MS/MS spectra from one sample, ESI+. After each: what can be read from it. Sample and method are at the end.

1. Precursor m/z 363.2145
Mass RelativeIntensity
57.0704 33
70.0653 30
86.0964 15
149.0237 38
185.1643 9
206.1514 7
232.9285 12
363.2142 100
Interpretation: Low-mass fragments fit 86.0964 C5H12N+, 70.0653 C4H8N+, 57.0704 C4H9+. Often a marker: 86.0964 (leucine or isoleucine immonium), 70.0653 (proline immonium); isomers are possible. Eluted at 2.3 min.

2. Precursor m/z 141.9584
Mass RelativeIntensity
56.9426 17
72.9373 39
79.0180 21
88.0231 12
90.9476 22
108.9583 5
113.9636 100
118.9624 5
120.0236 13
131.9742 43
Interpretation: Likely inorganic or metal-containing ion. Confidence 0.80. Eluted at 1.7 min.

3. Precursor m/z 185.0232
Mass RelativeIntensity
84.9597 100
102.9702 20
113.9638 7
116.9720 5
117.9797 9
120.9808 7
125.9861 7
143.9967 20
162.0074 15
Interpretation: Likely calcium adduct ion: CaC5H9N2O3+. Confidence 0.93. Eluted at 2.2 min.

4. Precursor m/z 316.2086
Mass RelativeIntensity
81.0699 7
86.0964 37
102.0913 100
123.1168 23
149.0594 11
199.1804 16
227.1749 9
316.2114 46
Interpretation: Low-mass fragments fit 123.1168 C9H15+, 102.0913 C5H12NO+, 86.0964 C5H12N+, 81.0699 C6H9+. Often a marker: 86.0964 (leucine or isoleucine immonium); isomers are possible. Eluted at 2.0 min.

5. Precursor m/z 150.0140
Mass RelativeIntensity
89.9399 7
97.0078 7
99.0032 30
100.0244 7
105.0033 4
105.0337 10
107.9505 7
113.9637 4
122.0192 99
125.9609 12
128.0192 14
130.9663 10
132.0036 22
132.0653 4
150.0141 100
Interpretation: Precursor loses H2O to 132.0036, CO to 122.0192. Eluted at 1.7 min.

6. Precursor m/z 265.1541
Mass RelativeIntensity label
72.0810 100 C4H10N+
120.0806 12 C8H10N+
166.0863 14 C9H12NO2+ loss of C5H9NO
Interpretation: Likely Valylphenylalanine, CC(C)C(N)C(=O)NC(Cc1ccccc1)C(=O)O or a close isomer (C14H20N2O3, [M+H]+). Likely class: Carboxylic acids and derivatives. Confidence 0.76. Eluted at 1.9 min.
Ranked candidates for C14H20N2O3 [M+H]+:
  Valylphenylalanine, CC(C)C(N)C(=O)NC(Cc1ccccc1)C(=O)O, p=0.76
  not listed, p=0.24

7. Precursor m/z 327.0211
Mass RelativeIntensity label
162.0121 11 C7H4N3S+
190.0072 8
233.0127 78 C9H5N4O2S+ loss of C2H6O2S
261.0074 100
262.0137 8
280.1644 10
309.0099 63 C11H9N4O3S2+ loss of H2O
Interpretation: Tentatively Hirudonucleodisulfide b, CSc1c(C(O)CO)sc2nc3[nH]c(=O)[nH]c(=O)c3nc12 (C11H10N4O4S2, [M+H]+). Likely class: Pteridines and derivatives. Confidence 0.69. Eluted at 1.7 min.
Ranked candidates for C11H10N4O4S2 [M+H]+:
  Hirudonucleodisulfide b, CSc1c(C(O)CO)sc2nc3[nH]c(=O)[nH]c(=O)c3nc12, p=0.69
  not listed, p=0.31

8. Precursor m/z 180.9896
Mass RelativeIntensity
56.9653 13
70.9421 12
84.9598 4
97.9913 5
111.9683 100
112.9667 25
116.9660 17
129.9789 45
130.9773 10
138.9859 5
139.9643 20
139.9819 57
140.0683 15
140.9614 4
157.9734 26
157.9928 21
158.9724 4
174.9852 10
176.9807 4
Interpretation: Likely inorganic or metal-containing ion. Confidence 0.80. Eluted at 2.0 min.

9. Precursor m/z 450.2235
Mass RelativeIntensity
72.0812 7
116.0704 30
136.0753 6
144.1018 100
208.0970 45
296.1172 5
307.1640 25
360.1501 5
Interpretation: Low-mass fragments fit 144.1018 C7H14NO2+, 116.0704 C5H10NO2+, 72.0812 C4H10N+. Eluted at 1.9 min.

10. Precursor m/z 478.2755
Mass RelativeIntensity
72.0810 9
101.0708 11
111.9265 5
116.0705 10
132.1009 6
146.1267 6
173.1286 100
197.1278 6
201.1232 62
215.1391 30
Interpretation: Low-mass fragments fit 173.1286 C8H17N2O2+, 116.0705 C5H10NO2+, 101.0708 C4H9N2O+, 72.0810 C4H10N+. Ranked ion formulas (unconfirmed): C21H40N3O9+ (score 0.19, explains 83%). Eluted at 1.7 min.

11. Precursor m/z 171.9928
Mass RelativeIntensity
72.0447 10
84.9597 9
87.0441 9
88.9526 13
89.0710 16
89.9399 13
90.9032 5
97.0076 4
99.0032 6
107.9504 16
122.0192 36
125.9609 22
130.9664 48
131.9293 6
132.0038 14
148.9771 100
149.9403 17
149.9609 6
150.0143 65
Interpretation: Likely inorganic or metal-containing ion. Confidence 0.80. Eluted at 2.0 min.

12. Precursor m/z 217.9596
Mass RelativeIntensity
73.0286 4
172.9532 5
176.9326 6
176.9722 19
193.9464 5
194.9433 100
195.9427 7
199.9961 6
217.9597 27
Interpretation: Likely inorganic or metal-containing ion. Confidence 0.80. Eluted at 1.8 min.

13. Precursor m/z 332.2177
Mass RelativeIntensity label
72.0810 6 C4H10N+
74.0602 4 C3H8NO+
101.0708 13 C4H9N2O+
149.0597 29 C9H9O2+
173.1285 100 C8H17N2O2+
187.1443 15 C9H19N2O2+
201.1234 20 C9H17N2O3+
308.8991 6
Interpretation: C15H30N3O5+; most likely C15H29N3O5 as [M+H]+. No structure assigned. Confidence 0.95. Eluted at 2.0 min.
Ranked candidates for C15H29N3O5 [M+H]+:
  Thr-Val-Leu, CC(C)CC(NC(=O)C(NC(=O)C(N)C(C)O)C(C)C)C(=O)O, p=0.21
  Thr-Val-Ile, CCC(C)C(NC(=O)C(NC(=O)C(N)C(C)O)C(C)C)C(=O)O, p=0.09
  not listed, p=0.70

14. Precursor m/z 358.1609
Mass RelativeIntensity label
50.0797 5
69.0698 7 C5H9+
70.0656 7 C4H8N+
86.0965 100 C5H12N+
116.0261 5
139.0500 7 C6H7N2O2+
167.0452 10 C7H7N2O3+
209.0559 47 C9H9N2O4+
227.0660 66 C9H11N2O5+
301.2333 7
Interpretation: C15H24N3O7+; most likely C15H23N3O7 as [M+H]+. No structure assigned. Confidence 0.70. Eluted at 2.1 min.

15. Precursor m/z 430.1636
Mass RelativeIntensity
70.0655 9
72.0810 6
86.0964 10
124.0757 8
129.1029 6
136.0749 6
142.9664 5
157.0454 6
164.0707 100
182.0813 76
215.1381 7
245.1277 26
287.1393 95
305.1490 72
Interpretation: Ranked ion formulas (unconfirmed): C18H28N3O7S+ (score 0.59, explains 100%); C21H25ClN5O3+ (score 0.08, explains 93%). The first would be C18H27N3O7S as [M+H]+. If C18H28N3O7S+: assigned ions: 305.1490 C16H21N2O4+, 287.1393 C16H19N2O3+, 245.1277 C14H17N2O2+, 215.1381 C10H19N2O3+, 182.0813 C9H12NO3+, 164.0707 C9H10NO2+, 157.0454 C2H9N2O6+, 136.0749 C8H10NO+, 129.1029 C6H13N2O+, 124.0757 C7H10NO+, 86.0964 C5H12N+, 72.0810 C4H10N+, 70.0655 C4H8N+. Eluted at 2.1 min.

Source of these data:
Source: Mus musculus
MS platform: Q Exactive
Preparation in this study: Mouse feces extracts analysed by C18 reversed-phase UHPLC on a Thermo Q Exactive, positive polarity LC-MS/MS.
Study design: Fecal metabolomics of mice on different diets (high-fat, low-fat, normal chow) comparing wild type with Fpr1 knockout mice, plus ob/ob mice. The study asks how Fpr1 loss and diet shape the gut metabolome in type 2 diabetes models.
Sample: material: feces; genotype: Fpr1 knockout; medium: high-fat diet
Title: SEED - Fpr1
